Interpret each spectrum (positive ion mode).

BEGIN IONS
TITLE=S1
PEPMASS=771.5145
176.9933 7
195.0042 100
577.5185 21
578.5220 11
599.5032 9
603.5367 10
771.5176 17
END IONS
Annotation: Likely formula C40H77O10P ([M+Na]+, ion C40H77NaO10P+). RT = 360 s.
Fragment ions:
  176.9933: C3H7NaO5P+
  195.0042: C3H9NaO6P+
  771.5176: C40H77NaO10P+ (precursor)

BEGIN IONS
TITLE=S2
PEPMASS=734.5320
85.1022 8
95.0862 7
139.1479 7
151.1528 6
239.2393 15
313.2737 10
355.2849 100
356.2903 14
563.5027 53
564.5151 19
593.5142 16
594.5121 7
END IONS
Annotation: Losses from the precursor: C2H8NO4P to 593.5142. Small ions: 139.1479 C10H19+, 95.0862 C7H11+, 85.1022 C6H13+. Ranked ion formulas (unconfirmed): C41H72N3O8+ 0.13. RT = 398 s

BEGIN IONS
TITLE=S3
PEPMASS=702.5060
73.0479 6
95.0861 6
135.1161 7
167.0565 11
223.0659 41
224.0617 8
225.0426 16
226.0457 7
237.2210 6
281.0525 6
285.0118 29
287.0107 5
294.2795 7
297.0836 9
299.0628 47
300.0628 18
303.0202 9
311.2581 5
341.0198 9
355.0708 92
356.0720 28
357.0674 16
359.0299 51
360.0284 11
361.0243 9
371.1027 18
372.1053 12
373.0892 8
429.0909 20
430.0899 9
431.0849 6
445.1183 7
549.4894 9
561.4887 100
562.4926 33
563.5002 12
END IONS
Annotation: Reads as siloxane background ion. RT = 422 s

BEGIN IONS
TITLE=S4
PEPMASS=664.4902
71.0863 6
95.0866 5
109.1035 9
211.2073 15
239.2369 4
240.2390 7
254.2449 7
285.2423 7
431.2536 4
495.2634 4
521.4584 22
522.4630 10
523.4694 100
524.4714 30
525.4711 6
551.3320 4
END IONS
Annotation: Composition C35H71NO8P+; not identified further. RT = 433 s

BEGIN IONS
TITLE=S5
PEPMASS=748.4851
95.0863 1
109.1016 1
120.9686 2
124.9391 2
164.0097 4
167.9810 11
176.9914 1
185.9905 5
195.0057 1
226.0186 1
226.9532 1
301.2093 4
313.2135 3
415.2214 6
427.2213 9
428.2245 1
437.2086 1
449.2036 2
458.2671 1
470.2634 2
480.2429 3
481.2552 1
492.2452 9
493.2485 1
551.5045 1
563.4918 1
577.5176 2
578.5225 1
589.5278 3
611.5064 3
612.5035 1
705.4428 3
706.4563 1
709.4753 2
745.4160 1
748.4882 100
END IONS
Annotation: Small ions: 109.1016 C8H13+, 95.0863 C7H11+. RT = 552 s

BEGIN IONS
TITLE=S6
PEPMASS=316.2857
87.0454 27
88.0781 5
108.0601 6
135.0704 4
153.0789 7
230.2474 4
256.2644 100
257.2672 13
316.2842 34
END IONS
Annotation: Losses from the precursor: C2H4O2 to 256.2644. Ranked ion formulas (unconfirmed): C18H38NO3+ 0.22. RT = 553 s

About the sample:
Organism: Escherichia coli
Acquired on: impact HD
This injection: extract: methanol-water (4:1)
Title: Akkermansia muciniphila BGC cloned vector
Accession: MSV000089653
